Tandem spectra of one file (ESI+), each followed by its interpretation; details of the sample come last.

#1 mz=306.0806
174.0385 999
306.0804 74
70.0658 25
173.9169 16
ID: Ion formula probably C10H13N5NaO5+. Estimated probability 0.54. Collision energy 35.
Possible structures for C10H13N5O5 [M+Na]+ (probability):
Guanosine, Nc1nc2c(ncn2C2OC(CO)C(O)C2O)c(=O)[nH]1 (48%)
none of these (52%)
Annotated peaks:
306.0804 = C10H13N5NaO5+ (precursor)
174.0385 = C5H5N5NaO+

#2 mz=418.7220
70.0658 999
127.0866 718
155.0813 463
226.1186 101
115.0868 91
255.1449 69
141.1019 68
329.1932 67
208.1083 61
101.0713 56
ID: Fragments with one fitting formula: 155.0813 C7H11N2O2+, 127.0866 C6H11N2O+, 115.0868 C5H11N2O+, 101.0713 C4H9N2O+. Collision energy 35.

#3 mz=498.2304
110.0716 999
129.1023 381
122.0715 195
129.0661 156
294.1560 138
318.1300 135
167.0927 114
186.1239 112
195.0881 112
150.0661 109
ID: Ion formula probably C20H32N7O8+. Estimated probability 0.50. Collision energy 35.
Annotated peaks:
318.1300 = C12H20N3O7+
195.0881 = C8H11N4O2+
186.1239 = C8H16N3O2+
167.0927 = C7H11N4O+
150.0661 = C7H8N3O+
129.1023 = C6H13N2O+
129.0661 = C5H9N2O2+
122.0715 = C6H8N3+
110.0716 = C5H8N3+

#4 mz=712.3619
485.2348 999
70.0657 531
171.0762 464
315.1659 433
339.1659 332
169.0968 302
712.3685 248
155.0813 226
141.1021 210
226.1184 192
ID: Fragments with one fitting formula: 171.0762 C7H11N2O3+, 155.0813 C7H11N2O2+, 141.1021 C7H13N2O+. Collision energy 35.

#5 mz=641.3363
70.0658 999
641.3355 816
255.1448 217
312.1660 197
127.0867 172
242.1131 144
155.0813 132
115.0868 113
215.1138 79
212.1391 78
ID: Likely formula C26H44N10O9 ([M+H]+, ion C26H45N10O9+). Likely class: Polypeptides. Estimated probability 0.88. Collision energy 35.
Annotated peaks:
641.3355 = C26H45N10O9+ (precursor)
312.1660 = C12H26NO8+
242.1131 = C10H16N3O4+
215.1138 = C8H15N4O3+
212.1391 = C10H18N3O2+
155.0813 = C7H11N2O2+
127.0867 = C6H11N2O+
115.0868 = C5H11N2O+
70.0658 = C4H8N+

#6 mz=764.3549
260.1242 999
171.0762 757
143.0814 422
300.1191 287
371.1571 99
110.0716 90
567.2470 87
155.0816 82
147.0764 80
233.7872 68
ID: Fragments with one fitting formula: 171.0762 C7H11N2O3+, 155.0816 C7H11N2O2+, 147.0764 C5H11N2O3+, 143.0814 C6H11N2O2+, 110.0716 C5H8N3+. Collision energy 35.

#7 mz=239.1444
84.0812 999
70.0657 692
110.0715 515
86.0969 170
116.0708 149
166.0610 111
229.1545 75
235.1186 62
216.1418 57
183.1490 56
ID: Fragments with one fitting formula: 86.0969 C5H12N+. Collision energy 35.

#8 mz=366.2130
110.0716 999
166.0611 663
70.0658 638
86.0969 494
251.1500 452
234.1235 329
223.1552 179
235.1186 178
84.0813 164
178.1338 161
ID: [M+H]+ of C17H27N5O4; a weak lead is CCC(C)C(N)C(=O)NC(Cc1cnc[nH]1)C(=O)N1CCCC1C(=O)O or something close to it. Estimated probability 0.52. Collision energy 35.
Possible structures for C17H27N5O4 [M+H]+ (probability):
CCC(C)C(N)C(=O)NC(Cc1cnc[nH]1)C(=O)N1CCCC1C(=O)O (21%)
CC(C)CC(N)C(=O)NC(Cc1cnc[nH]1)C(=O)N1CCCC1C(=O)O (4%)
none of these (75%)
Annotated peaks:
251.1500 = C12H19N4O2+
235.1186 = C11H15N4O2+
234.1235 = C12H16N3O2+
223.1552 = C11H19N4O+
178.1338 = C10H16N3+
166.0611 = C7H8N3O2+
110.0716 = C5H8N3+
86.0969 = C5H12N+
84.0813 = C5H10N+
70.0658 = C4H8N+

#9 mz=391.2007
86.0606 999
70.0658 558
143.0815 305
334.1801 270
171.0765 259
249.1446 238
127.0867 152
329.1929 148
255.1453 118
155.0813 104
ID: Fragments with one fitting formula: 171.0765 C7H11N2O3+, 155.0813 C7H11N2O2+, 143.0815 C6H11N2O2+, 127.0867 C6H11N2O+, 86.0606 C4H8NO+. Collision energy 35.

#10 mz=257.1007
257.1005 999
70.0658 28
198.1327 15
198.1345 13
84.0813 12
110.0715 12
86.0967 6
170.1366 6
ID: Likely Cyclo(his-pro), O=C1C(Cc2cnc[nH]2)N=C(O)C2CCCN12 (C11H14N4O2, [M+Na]+). Another ion of the same compound would help confirm this. Estimated probability 0.81. Collision energy 35.
Annotated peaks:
257.1005 = C11H14N4NaO2+ (precursor)
110.0715 = C5H8N3+ histidine immonium
86.0967 = C5H12N+
84.0813 = C5H10N+
70.0658 = C4H8N+ pyrrolinium (proline/pyrrolidine immonium)

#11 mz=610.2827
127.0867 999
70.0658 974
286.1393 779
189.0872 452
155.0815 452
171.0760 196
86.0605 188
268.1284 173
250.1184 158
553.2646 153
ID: [M+H]+ of C26H39N7O10; a weak lead is NCC(=O)N1CCCC1C(=O)N1CC(O)CC1C(=O)NCC(=O)N1CCCC1C(=O)N1CC(O)CC1C(=O)NCC(=O)O or something close to it. Estimated probability 0.54. Collision energy 35.
Possible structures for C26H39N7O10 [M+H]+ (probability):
NCC(=O)N1CCCC1C(=O)N1CC(O)CC1C(=O)NCC(=O)N1CCCC1C(=O)N1CC(O)CC1C(=O)NCC(=O)O (54%)
none of these (46%)
Annotated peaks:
286.1393 = C12H20N3O5+
268.1284 = C10H16N6O3+•
250.1184 = C12H16N3O3+
189.0872 = C7H13N2O4+
171.0760 = C7H11N2O3+
155.0815 = C7H11N2O2+
127.0867 = C6H11N2O+
86.0605 = C4H8NO+
70.0658 = C4H8N+

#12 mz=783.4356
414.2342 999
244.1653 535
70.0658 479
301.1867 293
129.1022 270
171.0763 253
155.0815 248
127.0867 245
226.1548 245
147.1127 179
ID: Ion formula probably C34H59N10O11+. Estimated probability 0.50. Collision energy 35.
Annotated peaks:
301.1867 = C13H25N4O4+
244.1653 = C11H22N3O3+
226.1548 = C11H20N3O2+
171.0763 = C7H11N2O3+
155.0815 = C7H11N2O2+
147.1127 = C6H15N2O2+
129.1022 = C6H13N2O+
127.0867 = C6H11N2O+
70.0658 = C4H8N+

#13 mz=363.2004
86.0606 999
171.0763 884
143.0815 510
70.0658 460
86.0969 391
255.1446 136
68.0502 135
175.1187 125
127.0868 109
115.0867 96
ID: Fragments with one fitting formula: 171.0763 C7H11N2O3+, 143.0815 C6H11N2O2+, 127.0868 C6H11N2O+, 115.0867 C5H11N2O+, 86.0969 C5H12N+, 86.0606 C4H8NO+. Collision energy 35.

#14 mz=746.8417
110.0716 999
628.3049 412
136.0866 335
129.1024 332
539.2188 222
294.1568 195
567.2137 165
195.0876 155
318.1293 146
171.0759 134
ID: Fragments with one fitting formula: 129.1024 C6H13N2O+, 110.0716 C5H8N3+. Collision energy 35.

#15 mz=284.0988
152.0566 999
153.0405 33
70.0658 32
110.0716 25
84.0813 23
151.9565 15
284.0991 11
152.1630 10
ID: Tentatively Guanosine, Nc1nc2c(ncn2C2OC(CO)C(O)C2O)c(=O)[nH]1 (C10H13N5O5, [M+H]+). Likely class: Purine nucleosides. Estimated probability 0.66. Collision energy 35.
Possible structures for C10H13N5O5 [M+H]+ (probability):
Guanosine, Nc1nc2c(ncn2C2OC(CO)C(O)C2O)c(=O)[nH]1 (66%)
none of these (34%)
Annotated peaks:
284.0991 = C10H14N5O5+ (precursor)
152.0566 = C5H6N5O+

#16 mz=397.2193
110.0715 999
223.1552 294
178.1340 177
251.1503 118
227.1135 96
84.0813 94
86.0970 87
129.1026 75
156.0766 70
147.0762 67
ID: [M+H]+ of C17H28N6O5; a weak lead is CC(C)CC(NC(=O)C(N)Cc1cnc[nH]1)C(=O)NC(CCC(N)=O)C(=O)O or something close to it. Estimated probability 0.51. Collision energy 35.
Possible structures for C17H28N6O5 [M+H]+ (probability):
CC(C)CC(NC(=O)C(N)Cc1cnc[nH]1)C(=O)NC(CCC(N)=O)C(=O)O (6%)
CCC(C)C(NC(=O)C(N)Cc1cnc[nH]1)C(=O)NC(CCC(N)=O)C(=O)O (4%)
none of these (90%)
Annotated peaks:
251.1503 = C12H19N4O2+
227.1135 = C9H15N4O3+
178.1340 = C10H16N3+
156.0766 = C6H10N3O2+
147.0762 = C5H11N2O3+
129.1026 = C6H13N2O+
110.0715 = C5H8N3+
86.0970 = C5H12N+
84.0813 = C5H10N+

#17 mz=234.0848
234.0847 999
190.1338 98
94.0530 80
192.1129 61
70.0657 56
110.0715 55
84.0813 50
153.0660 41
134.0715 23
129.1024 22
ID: Fragments with one fitting formula: 153.0660 C7H9N2O2+, 134.0715 C7H8N3+, 110.0715 C5H8N3+, 84.0813 C5H10N+. Collision energy 35.

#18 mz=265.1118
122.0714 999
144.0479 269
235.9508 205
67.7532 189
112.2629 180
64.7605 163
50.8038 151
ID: The ion is C12H17N4OS+. Likely class: Diazines. Estimated probability 0.92. Collision energy 35.
Annotated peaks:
144.0479 = C6H10NOS+
122.0714 = C6H8N3+

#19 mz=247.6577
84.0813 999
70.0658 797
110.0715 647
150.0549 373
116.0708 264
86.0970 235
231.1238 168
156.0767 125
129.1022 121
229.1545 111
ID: Unknown. Collision energy 35.

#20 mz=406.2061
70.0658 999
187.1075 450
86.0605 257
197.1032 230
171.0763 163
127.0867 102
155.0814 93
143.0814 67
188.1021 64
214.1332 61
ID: Fragments with one fitting formula: 171.0763 C7H11N2O3+, 155.0814 C7H11N2O2+, 143.0814 C6H11N2O2+, 127.0867 C6H11N2O+, 86.0605 C4H8NO+. Collision energy 35.

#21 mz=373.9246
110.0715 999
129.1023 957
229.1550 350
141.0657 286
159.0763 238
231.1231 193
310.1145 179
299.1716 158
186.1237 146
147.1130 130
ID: Fragments with one fitting formula: 159.0763 C6H11N2O3+, 147.1130 C6H15N2O2+, 141.0657 C6H9N2O2+, 129.1023 C6H13N2O+, 110.0715 C5H8N3+. Collision energy 35.

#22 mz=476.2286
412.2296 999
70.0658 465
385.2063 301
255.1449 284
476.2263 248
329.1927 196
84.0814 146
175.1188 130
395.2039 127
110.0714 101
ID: Likely formula C18H33N7O6S ([M+H]+, ion C18H34N7O6S+). Likely class: Polypeptides. Estimated probability 0.98. Collision energy 35.
Annotated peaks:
476.2263 = C18H34N7O6S+ (precursor)
395.2039 = C17H27N6O5+ loss of CH7NOS
385.2063 = C15H27N7O5+•
329.1927 = C13H25N6O4+
255.1449 = C11H19N4O3+
175.1188 = C6H15N4O2+
110.0714 = C5H8N3+
84.0814 = C5H10N+
70.0658 = C4H8N+

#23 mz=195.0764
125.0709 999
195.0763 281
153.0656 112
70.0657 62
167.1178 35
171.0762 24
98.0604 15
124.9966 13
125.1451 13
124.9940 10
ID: [M+H-H2O]+ of C9H12N2O4; a weak lead is O=C(O)CC1NC(=O)C2CCCN2C1=O or something close to it. Estimated probability 0.60. Collision energy 35.
Possible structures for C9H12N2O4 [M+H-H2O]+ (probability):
O=C(O)CC1NC(=O)C2CCCN2C1=O (60%)
none of these (40%)
Annotated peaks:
195.0763 = C9H11N2O3+ (precursor)
153.0656 = C7H9N2O2+ loss of C2H2O
125.0709 = C6H9N2O+ loss of C3H2O2
70.0657 = C4H8N+

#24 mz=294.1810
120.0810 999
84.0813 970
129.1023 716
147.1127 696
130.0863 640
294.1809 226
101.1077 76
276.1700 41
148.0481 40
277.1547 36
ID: Likely phenylalanyllysine, NCCCCC(NC(=O)C(N)Cc1ccccc1)C(=O)O or a close isomer (C15H23N3O3, [M+H]+). Likely class: Carboxylic acids and derivatives. Estimated probability 0.73. Collision energy 35.
Possible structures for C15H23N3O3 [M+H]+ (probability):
phenylalanyllysine, NCCCCC(NC(=O)C(N)Cc1ccccc1)C(=O)O (73%)
none of these (27%)
Annotated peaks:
294.1809 = C15H24N3O3+ (precursor)
147.1127 = C6H15N2O2+
130.0863 = C6H12NO2+
129.1023 = C6H13N2O+
120.0810 = C8H10N+
101.1077 = C5H13N2+
84.0813 = C5H10N+

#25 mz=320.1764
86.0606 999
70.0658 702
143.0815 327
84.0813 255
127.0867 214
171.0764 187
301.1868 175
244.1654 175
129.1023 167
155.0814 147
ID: Fragments with one fitting formula: 171.0764 C7H11N2O3+, 155.0814 C7H11N2O2+, 143.0815 C6H11N2O2+, 129.1023 C6H13N2O+, 127.0867 C6H11N2O+, 86.0606 C4H8NO+, 84.0813 C5H10N+. Collision energy 35.

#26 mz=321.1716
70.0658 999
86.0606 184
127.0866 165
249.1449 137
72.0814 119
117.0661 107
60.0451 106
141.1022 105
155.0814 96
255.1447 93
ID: Fragments with one fitting formula: 141.1022 C7H13N2O+, 127.0866 C6H11N2O+, 117.0661 C4H9N2O2+, 86.0606 C4H8NO+. Collision energy 35.

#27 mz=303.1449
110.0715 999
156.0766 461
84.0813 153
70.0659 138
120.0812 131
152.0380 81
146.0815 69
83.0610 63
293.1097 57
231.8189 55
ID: [M+H]+ of C15H18N4O3; a weak lead is Histidinyl-Phenylalanine, NC(Cc1cnc[nH]1)C(=O)NC(Cc1ccccc1)C(=O)O or something close to it. Likely class: Carboxylic acids and derivatives. Estimated probability 0.51. Collision energy 35.
Possible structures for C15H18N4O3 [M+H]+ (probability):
Histidinyl-Phenylalanine, NC(Cc1cnc[nH]1)C(=O)NC(Cc1ccccc1)C(=O)O (33%)
Phe-his, NC(Cc1ccccc1)C(=O)NC(Cc1cnc[nH]1)C(=O)O (5%)
none of these (62%)
Annotated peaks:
156.0766 = C6H10N3O2+
146.0815 = C6H12NO3+
120.0812 = C8H10N+
110.0715 = C5H8N3+
84.0813 = C5H10N+
83.0610 = C4H7N2+
70.0659 = C4H8N+

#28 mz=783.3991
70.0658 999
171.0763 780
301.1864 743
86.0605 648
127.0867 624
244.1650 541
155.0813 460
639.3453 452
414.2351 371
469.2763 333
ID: Fragments with one fitting formula: 171.0763 C7H11N2O3+, 155.0813 C7H11N2O2+, 127.0867 C6H11N2O+, 86.0605 C4H8NO+. Collision energy 35.

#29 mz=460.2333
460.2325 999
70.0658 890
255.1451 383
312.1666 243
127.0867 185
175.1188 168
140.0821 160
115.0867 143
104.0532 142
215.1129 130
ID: Likely formula C18H33N7O5S ([M+H]+, ion C18H34N7O5S+). Estimated probability 0.85. Collision energy 35.
Possible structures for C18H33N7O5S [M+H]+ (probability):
CSCCC(N)C(=O)NCC(=O)N1CCCC1C(=O)NC(CCCNC(=N)N)C(=O)O (in silico) (14%)
CSCCC(NC(=O)CN)C(=O)N1CCCC1C(=O)NC(CCCN=C(N)N)C(=O)O (3%)
none of these (83%)
Annotated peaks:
460.2325 = C18H34N7O5S+ (precursor)
312.1666 = C13H22N5O4+
255.1451 = C11H19N4O3+
175.1188 = C6H15N4O2+
140.0821 = C6H10N3O+
127.0867 = C6H11N2O+
115.0867 = C5H11N2O+
104.0532 = C4H10NS+
70.0658 = C4H8N+

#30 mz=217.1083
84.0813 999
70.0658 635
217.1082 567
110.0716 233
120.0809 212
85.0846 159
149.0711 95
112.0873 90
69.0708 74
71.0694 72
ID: Ion formula probably C11H13N4O+. Estimated probability 0.58. Collision energy 35.
Annotated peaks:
217.1082 = C11H13N4O+ (precursor)
149.0711 = C8H9N2O+ loss of C3H4N2
120.0809 = C8H10N+ loss of C3H3N3O
112.0873 = C5H10N3+
110.0716 = C5H8N3+
84.0813 = C5H10N+
70.0658 = C4H8N+
69.0708 = C5H9+

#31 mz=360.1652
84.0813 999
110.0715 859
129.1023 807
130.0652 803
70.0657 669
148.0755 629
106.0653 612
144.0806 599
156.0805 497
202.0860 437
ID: Ion formula probably C16H26NO8+. Estimated probability 0.59. Collision energy 35.
Annotated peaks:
156.0805 = C11H10N+
148.0755 = C9H10NO+
144.0806 = C10H10N+
130.0652 = C9H8N+
106.0653 = C7H8N+
84.0813 = C5H10N+
70.0657 = C4H8N+

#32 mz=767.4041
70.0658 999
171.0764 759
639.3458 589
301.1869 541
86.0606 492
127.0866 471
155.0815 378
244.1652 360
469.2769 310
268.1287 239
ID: Ion formula probably C33H55N10O11+. Estimated probability 0.57. Collision energy 35.
Annotated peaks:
639.3458 = C28H47N8O9+
301.1869 = C13H25N4O4+
268.1287 = C12H18N3O4+
244.1652 = C11H22N3O3+
171.0764 = C7H11N2O3+
155.0815 = C7H11N2O2+
127.0866 = C6H11N2O+
86.0606 = C4H8NO+
70.0658 = C4H8N+

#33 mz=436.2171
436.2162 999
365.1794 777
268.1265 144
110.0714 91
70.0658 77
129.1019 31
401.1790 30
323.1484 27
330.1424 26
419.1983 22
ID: [M+Na]+ of C18H31N5O6; a weak lead is CC(N)C(=O)NC(C(=O)NCC(=O)N1CCCC1C(=O)NC(C)C(=O)O)C(C)C or something close to it. Estimated probability 0.50. Collision energy 35.
Possible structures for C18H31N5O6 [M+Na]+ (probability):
CC(N)C(=O)NC(C(=O)NCC(=O)N1CCCC1C(=O)NC(C)C(=O)O)C(C)C (43%)
none of these (57%)
Annotated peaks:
436.2162 = C18H31N5NaO6+ (precursor)
365.1794 = C15H26N4NaO5+ loss of C3H5NO
268.1265 = C10H19N3NaO4+
129.1019 = C6H13N2O+
110.0714 = C5H8N3+
70.0658 = C4H8N+

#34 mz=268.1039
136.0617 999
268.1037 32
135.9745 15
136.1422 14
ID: Likely formula C10H13N5O4 ([M+H]+, ion C10H14N5O4+). Estimated probability 0.72. Collision energy 35.
Possible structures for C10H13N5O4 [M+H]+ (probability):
2-(hydroxymethyl)-5-(2-imino-1H-purin-9-yl)oxolane-3,4-diol, N=c1nc2c(c[nH]1)ncn2C1OC(CO)C(O)C1O (14%)
Adenosine, Nc1ncnc2c1ncn2C1OC(CO)C(O)C1O (9%)
Nc1nncc2c1ncn2C1OC(CO)C(O)C1O (4%)
none of these (73%)
Annotated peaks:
268.1037 = C10H14N5O4+ (precursor)
136.0617 = C5H6N5+
